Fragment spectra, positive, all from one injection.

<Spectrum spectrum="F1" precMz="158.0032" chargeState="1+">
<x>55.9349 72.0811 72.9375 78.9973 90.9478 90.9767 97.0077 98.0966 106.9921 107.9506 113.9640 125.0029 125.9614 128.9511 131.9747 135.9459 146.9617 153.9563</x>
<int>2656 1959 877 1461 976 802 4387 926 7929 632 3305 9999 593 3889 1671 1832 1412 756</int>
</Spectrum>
No formula scored well. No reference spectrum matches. Observed at 164 s.

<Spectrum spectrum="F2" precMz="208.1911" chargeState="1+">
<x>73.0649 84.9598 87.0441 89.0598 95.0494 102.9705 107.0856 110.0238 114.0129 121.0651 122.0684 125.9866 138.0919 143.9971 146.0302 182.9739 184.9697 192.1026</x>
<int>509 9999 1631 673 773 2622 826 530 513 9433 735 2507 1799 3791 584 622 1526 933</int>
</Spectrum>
Best ion formula, uncertain: C10H26NO3+. Another ion of the same compound would help confirm this. Some main peaks are unassigned, so the spectrum may be mixed. Observed at 169 s.

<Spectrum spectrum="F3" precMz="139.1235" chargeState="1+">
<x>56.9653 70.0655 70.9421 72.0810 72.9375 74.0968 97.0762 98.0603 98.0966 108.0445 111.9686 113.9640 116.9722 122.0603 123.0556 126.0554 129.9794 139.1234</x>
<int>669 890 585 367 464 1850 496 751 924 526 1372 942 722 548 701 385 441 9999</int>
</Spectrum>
Mass differences fit C3H6 to 97.0762. Best ion formula, uncertain: C8H15N2+. The call may need more than this one scan. Observed at 171 s.

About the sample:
Organism or sample type: Homo sapiens
Mass spectrometer: Q Exactive
Study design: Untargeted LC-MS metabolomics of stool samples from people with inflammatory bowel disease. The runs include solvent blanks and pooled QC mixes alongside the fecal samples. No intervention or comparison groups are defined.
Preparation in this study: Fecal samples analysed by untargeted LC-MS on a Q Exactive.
Material: feces
Clinical group: inflammatory bowel disease
Dataset: IBD Stool Samples Metabolomics
Tags: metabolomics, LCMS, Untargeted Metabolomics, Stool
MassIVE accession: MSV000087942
